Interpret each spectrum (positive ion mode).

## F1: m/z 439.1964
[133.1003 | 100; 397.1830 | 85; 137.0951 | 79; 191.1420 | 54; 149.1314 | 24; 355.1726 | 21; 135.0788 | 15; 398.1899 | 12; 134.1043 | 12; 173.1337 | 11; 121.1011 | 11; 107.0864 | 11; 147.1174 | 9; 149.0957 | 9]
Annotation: Ion formula C22H31O9+; adduct and structure open. This scan alone may not settle the call. (p = 0.93). Elutes at 258 s.

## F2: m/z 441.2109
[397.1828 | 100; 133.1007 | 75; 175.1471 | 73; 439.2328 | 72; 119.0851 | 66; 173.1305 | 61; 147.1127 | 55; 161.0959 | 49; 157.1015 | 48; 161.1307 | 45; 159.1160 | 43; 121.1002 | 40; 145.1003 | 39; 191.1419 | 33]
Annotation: Tentative composition C22H33O9+. This scan alone may not settle the call. Elutes at 264 s.

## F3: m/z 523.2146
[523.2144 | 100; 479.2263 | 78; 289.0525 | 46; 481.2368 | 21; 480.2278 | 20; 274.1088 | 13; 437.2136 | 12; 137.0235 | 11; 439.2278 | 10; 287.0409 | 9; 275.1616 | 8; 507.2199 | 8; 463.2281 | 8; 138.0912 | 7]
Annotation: Assigned ions: 439.2278 C21H36NaO8+, 437.2136 C21H34NaO8+, 289.0525 C9H14NaO9+, 275.1616 C15H24NaO3+, 137.0235 C7H5O3+. Likely formula C24H36O11 ([M+Na]+, ion C24H36NaO11+). Elutes at 266 s.

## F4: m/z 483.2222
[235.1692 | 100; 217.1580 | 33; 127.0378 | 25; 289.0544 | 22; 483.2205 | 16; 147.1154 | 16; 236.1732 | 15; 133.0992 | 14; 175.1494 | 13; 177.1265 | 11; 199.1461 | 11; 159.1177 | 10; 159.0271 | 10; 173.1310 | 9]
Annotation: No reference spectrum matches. No formula scored well. Elutes at 268 s.

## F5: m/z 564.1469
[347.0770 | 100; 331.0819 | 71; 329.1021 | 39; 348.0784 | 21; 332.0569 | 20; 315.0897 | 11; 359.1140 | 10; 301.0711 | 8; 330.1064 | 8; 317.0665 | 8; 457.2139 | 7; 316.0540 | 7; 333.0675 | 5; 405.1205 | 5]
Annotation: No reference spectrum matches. Tentative formulas, best first: C25H30N3O8S2+ (90% of fragment height). Elutes at 274 s.

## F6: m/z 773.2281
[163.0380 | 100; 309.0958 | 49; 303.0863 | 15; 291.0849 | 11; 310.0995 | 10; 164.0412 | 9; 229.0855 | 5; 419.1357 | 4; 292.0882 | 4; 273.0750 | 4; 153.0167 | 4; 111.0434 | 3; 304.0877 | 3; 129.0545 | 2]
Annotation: Assigned ions: 309.0958 C15H17O7+, 163.0380 C9H7O3+. Tentatively COc1ccc(C2CC(=O)c3c(O)cc(OC4OC(COC5OC(C)C(O)C(O)C5O)C(O)C(OC(=O)C=Cc5ccc(O)c(O)c5)C4O)cc3O2)cc1O or a related isomer (C37H40O18, [M+H]+). (p = 0.51). Elutes at 278 s.

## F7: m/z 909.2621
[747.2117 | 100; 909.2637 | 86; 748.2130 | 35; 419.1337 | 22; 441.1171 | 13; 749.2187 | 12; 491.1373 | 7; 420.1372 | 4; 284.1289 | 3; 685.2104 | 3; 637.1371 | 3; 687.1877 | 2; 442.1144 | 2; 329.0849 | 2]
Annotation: Fragment formulas: 441.1171 C23H21O9+, 419.1337 C21H23O9+. Tentatively COc1ccc(-c2oc3c(OC)c(OC)c(OC)c(OC)c3c(=O)c2OC2OC(COC(=O)CC(C)(O)CC(=O)OC3OC(CO)C(O)C(O)C3O)C(O)C(O)C2O)cc1OC or a related isomer (C39H50O23, [M+Na]+). (p = 0.51). Elutes at 280 s.
Possible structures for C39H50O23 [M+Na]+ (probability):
COc1ccc(-c2oc3c(OC)c(OC)c(OC)c(OC)c3c(=O)c2OC2OC(COC(=O)CC(C)(O)CC(=O)OC3OC(CO)C(O)C(O)C3O)C(O)C(O)C2O)cc1OC, p=19%
something else, p=81%

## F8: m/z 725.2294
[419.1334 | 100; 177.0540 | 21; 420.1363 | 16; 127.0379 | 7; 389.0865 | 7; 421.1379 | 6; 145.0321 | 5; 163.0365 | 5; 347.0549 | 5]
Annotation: Tentatively Natsudaidain 3-(4-O-3-hydroxy-3-methylglutaroylglucoside), COc1ccc(-c2oc3c(OC)c(OC)c(OC)c(OC)c3c(=O)c2OC2OC(CO)C(OC(=O)CC(C)(O)CC(=O)O)C(O)C2O)cc1OC or a related isomer (C33H40O18, [M+H]+). Likely class: Flavonoids. (p = 0.52). Elutes at 280 s.
Possible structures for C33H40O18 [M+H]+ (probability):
Natsudaidain 3-(4-O-3-hydroxy-3-methylglutaroylglucoside), COc1ccc(-c2oc3c(OC)c(OC)c(OC)c(OC)c3c(=O)c2OC2OC(CO)C(OC(=O)CC(C)(O)CC(=O)O)C(O)C2O)cc1OC, p=43%
COc1ccc(-c2oc3c(OC)c(OC)c(OC)c(OC)c3c(=O)c2OC2OC(COC(=O)CC(C)(O)CC(=O)O)C(O)C(O)C2O)cc1OC, p=36%
something else, p=21%

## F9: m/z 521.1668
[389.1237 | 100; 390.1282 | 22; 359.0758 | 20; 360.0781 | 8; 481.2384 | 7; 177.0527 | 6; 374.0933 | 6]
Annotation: Peaks explained: 389.1237 C20H21O8+, 359.0758 C18H15O8+. Tentative composition C25H29O12+. (p = 0.59). Elutes at 283 s.

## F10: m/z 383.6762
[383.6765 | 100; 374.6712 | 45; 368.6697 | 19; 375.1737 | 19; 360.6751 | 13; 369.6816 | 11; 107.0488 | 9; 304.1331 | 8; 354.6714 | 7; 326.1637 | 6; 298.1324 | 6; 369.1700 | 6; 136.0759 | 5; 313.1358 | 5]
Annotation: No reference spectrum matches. No formula scored well. Low-mass fragments fit 136.0759 C8H10NO+, 107.0488 C7H7O+. Elutes at 288 s.

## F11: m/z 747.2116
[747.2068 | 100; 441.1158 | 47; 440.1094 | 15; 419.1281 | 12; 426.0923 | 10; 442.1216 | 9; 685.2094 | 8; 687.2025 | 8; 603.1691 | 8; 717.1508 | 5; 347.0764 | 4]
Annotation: Fragments: 685.2094 C32H38NaO15+, 347.0764 C17H15O8+. Tentatively Natsudaidain 3-(4-O-3-hydroxy-3-methylglutaroylglucoside), COc1ccc(-c2oc3c(OC)c(OC)c(OC)c(OC)c3c(=O)c2OC2OC(CO)C(OC(=O)CC(C)(O)CC(=O)O)C(O)C2O)cc1OC or a related isomer (C33H40O18, [M+Na]+). (p = 0.51). Elutes at 295 s.
Possible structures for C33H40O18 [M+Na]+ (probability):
Natsudaidain 3-(4-O-3-hydroxy-3-methylglutaroylglucoside), COc1ccc(-c2oc3c(OC)c(OC)c(OC)c(OC)c3c(=O)c2OC2OC(CO)C(OC(=O)CC(C)(O)CC(=O)O)C(O)C2O)cc1OC, p=42%
COc1ccc(-c2oc3c(OC)c(OC)c(OC)c(OC)c3c(=O)c2OC2OC(COC(=O)CC(C)(O)CC(=O)O)C(O)C(O)C2O)cc1OC, p=20%
something else, p=38%

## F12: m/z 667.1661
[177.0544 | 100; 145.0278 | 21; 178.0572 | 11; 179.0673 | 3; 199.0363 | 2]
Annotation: Main product ions: 177.0544 C10H9O3+, 145.0278 C9H5O2+. Tentative composition C33H31O15+. (p = 0.60). Elutes at 305 s.

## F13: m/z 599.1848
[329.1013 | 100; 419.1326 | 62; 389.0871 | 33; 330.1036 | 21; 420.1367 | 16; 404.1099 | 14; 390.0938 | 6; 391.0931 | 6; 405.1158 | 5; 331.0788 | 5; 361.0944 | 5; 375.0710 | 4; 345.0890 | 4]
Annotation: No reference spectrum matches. Tentative formulas, best first: C33H31N2O7S+ (100% of fragment height). Elutes at 307 s.

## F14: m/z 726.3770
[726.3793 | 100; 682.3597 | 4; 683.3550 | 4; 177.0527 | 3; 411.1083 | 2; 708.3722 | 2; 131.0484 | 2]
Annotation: Tentative composition C34H53N7NaO9+. This ion alone may not settle the call. Elutes at 310 s.

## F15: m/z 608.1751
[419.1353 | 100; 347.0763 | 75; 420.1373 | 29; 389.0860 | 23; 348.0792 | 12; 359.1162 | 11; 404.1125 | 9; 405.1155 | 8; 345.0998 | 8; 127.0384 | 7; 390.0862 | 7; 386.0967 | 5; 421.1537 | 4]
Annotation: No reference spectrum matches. No formula scored well. Low-mass fragments fit 127.0384 C6H7O3+. Elutes at 313 s.

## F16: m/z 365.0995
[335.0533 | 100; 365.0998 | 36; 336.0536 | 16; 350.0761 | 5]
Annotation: Ion formula C19H18NaO6+; adduct and structure open. Elutes at 331 s.

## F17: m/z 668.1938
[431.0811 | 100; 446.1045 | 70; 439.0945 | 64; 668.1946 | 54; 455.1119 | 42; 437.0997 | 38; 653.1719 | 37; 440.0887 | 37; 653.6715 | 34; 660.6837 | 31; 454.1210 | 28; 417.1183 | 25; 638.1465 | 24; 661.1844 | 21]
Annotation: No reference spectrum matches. Tentative formulas, best first: C28H34N3O16+ (73% of fragment height). Elutes at 355 s.

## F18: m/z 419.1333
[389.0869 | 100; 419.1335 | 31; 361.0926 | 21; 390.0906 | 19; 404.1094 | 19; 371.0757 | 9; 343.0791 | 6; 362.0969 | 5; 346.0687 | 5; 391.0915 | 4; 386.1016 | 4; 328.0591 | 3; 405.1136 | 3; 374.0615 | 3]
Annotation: Peaks explained: 389.0869 C19H17O9+, 371.0757 C19H15O8+, 343.0791 C18H15O7+. Tentatively 7-Hydroxy-3,3',4',5,6,8-hexamethoxyflavone, COc1ccc(-c2oc3c(OC)c(O)c(OC)c(OC)c3c(=O)c2OC)cc1OC or a related isomer (C21H22O9, [M+H]+). (p = 0.53). Elutes at 361 s.
Possible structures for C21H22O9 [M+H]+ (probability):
COc1ccc(-c2oc3c(OC)c(OC)c(OC)c(O)c3c(=O)c2OC)cc1OC, p=30%
Natsudaidain, COc1ccc(-c2oc3c(OC)c(OC)c(OC)c(OC)c3c(=O)c2O)cc1OC, p=7%
7-Hydroxy-3,3',4',5,6,8-hexamethoxyflavone, COc1ccc(-c2oc3c(OC)c(O)c(OC)c(OC)c3c(=O)c2OC)cc1OC, p=5%
Gardenin A, COc1cc(-c2cc(=O)c3c(O)c(OC)c(OC)c(OC)c3o2)cc(OC)c1OC, p=3%
something else, p=55%

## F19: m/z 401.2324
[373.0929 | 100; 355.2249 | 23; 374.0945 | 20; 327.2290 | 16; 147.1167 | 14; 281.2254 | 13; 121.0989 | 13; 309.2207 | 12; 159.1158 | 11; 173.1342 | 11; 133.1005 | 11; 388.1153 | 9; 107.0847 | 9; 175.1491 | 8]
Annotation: Assigned ions: 355.2249 C23H31O3+, 281.2254 C21H29+, 147.1167 C11H15+. Ion formula C24H33O5+; adduct and structure open. Some main peaks are unassigned, so the spectrum may be mixed. Elutes at 366 s.

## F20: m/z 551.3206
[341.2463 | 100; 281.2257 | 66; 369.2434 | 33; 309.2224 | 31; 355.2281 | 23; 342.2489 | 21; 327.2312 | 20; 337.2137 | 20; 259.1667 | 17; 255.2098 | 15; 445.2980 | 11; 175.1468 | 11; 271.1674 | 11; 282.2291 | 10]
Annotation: Tentative composition C30H47O9+. (p = 0.55). Elutes at 373 s.

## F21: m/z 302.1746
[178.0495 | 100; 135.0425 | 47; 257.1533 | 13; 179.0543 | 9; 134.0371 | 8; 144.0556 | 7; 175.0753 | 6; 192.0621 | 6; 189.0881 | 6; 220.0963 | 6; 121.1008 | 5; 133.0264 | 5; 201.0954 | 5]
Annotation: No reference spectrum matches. No formula scored well. Precursor loses CH3NO to 257.1533. Low-mass fragments fit 121.1008 C9H13+. Elutes at 400 s.

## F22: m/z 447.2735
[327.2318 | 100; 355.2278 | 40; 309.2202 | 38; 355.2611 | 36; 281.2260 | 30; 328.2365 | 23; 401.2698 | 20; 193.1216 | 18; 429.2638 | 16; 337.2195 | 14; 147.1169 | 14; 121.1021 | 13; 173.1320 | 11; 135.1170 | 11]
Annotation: Assigned ions: 355.2611 C24H35O2+, 327.2318 C22H31O2+, 309.2202 C22H29O+. Tentative composition C26H39O6+. (p = 0.77). Elutes at 426 s.
Possible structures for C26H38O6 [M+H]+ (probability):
CCOC(=O)C1C2CC3C4(C)CCCC(C)(C(=O)O)C4CCC3(C=C2C(C)C)C1C(=O)O, p=26%
something else, p=74%

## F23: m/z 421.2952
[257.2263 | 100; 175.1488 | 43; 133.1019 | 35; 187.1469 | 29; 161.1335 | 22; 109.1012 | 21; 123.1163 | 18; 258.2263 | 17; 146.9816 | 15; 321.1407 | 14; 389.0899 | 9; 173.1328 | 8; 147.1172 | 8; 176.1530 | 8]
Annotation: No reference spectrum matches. No formula scored well. Low-mass fragments fit 173.1328 C13H17+, 123.1163 C9H15+, 109.1012 C8H13+. Elutes at 437 s.

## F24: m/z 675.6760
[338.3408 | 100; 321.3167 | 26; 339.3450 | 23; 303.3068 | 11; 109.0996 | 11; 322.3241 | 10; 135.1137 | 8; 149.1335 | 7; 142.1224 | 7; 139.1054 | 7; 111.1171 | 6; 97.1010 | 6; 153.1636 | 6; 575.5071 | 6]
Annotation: A weak lead: FA 22:1 amide, C22H43NO, [2M+H]+. This ion alone may not settle the call. (p = 0.86). Elutes at 584 s.

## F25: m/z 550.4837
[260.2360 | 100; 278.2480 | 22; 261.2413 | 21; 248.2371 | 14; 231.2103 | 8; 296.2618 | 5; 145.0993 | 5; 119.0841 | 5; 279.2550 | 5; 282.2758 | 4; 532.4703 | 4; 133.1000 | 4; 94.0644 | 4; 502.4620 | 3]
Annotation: Assigned ions: 278.2480 C18H32NO+, 260.2360 C18H30N+. Likely formula C34H63NO4 ([M+H]+, ion C34H64NO4+). Likely class: Fatty Acyls. (p = 0.95). Elutes at 612 s.

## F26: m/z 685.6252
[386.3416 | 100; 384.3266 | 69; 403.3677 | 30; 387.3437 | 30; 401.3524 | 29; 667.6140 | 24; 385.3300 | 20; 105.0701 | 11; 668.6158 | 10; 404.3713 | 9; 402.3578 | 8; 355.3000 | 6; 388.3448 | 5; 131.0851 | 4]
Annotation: Peaks explained: 403.3677 C26H47N2O+, 386.3416 C26H44NO+, 384.3266 C26H42NO+. Tentative composition C44H81N2O3+. (p = 0.59). Elutes at 663 s.
Possible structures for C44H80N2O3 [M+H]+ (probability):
CCCCCCCCCCCCCCCCCC(=O)NCc1cccc(CNC(=O)CCCCCCCCCCC(O)CCCCCC)c1, p=26%
something else, p=74%

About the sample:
Source given for the study: food metagenome
Instrument: maXis
Material: Tangelo_peel
Setting: solid material, frozen
Method: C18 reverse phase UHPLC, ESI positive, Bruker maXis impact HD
Extract: ethanol-water (19:1)
Food category: food_source_plant
Title: GFOP - Food - Beverage - Data set 1
